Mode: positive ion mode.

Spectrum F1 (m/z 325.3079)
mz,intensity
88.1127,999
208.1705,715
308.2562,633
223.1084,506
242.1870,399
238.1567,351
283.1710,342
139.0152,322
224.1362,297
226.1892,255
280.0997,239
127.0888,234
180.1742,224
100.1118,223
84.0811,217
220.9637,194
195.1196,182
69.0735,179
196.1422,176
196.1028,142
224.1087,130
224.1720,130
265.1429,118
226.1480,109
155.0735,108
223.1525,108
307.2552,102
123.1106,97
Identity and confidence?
Low-mass fragments fit 100.1118 C6H14N+, 88.1127 C5H14N+, 84.0811 C5H10N+. Observed at 4.2 min.

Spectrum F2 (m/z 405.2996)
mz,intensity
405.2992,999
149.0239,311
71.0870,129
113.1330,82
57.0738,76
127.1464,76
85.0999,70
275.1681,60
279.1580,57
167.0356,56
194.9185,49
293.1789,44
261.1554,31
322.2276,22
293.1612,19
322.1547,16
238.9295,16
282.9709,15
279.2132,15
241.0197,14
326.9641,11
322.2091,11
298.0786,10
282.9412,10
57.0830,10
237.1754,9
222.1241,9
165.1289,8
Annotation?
Composition C25H41O4+; not identified further. A better scan would help confirm this. Observed at 4.3 min.

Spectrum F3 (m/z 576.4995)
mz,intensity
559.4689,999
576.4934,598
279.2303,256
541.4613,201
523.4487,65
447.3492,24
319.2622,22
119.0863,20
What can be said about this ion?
Formula candidates: C36H66NO4+, score 0.60. Top candidate: [M+NH4]+ of C36H62O4. Assuming C36H66NO4+: assigned ions: 559.4689 C36H63O4+, 541.4613 C36H61O3+, 523.4487 C36H59O2+, 279.2303 C18H31O2+. Neutral losses: H2O + NH3 to 541.4613. Observed at 4.3 min.

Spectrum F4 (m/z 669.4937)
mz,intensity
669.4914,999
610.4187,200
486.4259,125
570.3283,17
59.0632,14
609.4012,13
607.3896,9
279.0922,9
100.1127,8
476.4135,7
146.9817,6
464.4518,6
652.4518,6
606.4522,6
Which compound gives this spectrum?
Likely formula C35H71N2O6P ([M+Na]+, ion C35H71N2NaO6P+). Likely class: Sphingolipids. (p = 0.82). Observed at 4.3 min.
Assigned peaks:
669.4914: C35H71N2NaO6P+ precursor
610.4187: C32H62NNaO6P+
100.1127: C6H14N+

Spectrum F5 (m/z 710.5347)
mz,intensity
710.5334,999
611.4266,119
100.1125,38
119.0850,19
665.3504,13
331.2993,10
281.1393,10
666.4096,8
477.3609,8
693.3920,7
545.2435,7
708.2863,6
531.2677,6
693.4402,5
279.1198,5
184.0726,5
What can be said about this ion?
Formula candidates: C44H72NO6+, score 0.32. Low-mass fragments fit 119.0850 C9H11+, 100.1125 C6H14N+. Observed at 4.4 min.

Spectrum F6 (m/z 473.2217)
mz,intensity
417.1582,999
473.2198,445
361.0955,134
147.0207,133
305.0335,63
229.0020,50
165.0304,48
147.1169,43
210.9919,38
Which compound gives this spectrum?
Formula candidates: C23H39O6P2+, score 0.16. Neutral losses: C4H8 to 417.1582. Observed at 4.5 min.

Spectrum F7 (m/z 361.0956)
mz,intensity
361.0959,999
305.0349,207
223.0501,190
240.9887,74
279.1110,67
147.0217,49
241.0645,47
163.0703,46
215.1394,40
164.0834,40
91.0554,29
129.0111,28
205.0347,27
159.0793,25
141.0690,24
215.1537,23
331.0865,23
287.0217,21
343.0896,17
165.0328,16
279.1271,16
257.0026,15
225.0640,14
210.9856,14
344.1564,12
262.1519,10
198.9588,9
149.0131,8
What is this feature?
Best ion formula, uncertain: C15H23O6P2+. Possibly formed in the source. (p = 0.54). Observed at 4.5 min.
Assigned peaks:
361.0959: C15H23O6P2+ precursor
331.0865: C14H21O5P2+
305.0349: C11H15O6P2+
287.0217: C11H13O5P2+
223.0501: C4H17O6P2+
164.0834: C10H12O2+•
147.0217: C5H8O3P+
141.0690: C11H9+
91.0554: C7H7+

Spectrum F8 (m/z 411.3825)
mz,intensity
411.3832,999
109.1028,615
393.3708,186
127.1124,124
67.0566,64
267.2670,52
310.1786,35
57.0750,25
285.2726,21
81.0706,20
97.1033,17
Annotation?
Best ion formula, uncertain: C26H51O3+. A better scan would help confirm this. Observed at 4.5 min.

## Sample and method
Species: Homo sapiens
Treatment: rest
Method: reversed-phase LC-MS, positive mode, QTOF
Clinical group: scleroderma, low risk of PAH
Material: plasma
Title: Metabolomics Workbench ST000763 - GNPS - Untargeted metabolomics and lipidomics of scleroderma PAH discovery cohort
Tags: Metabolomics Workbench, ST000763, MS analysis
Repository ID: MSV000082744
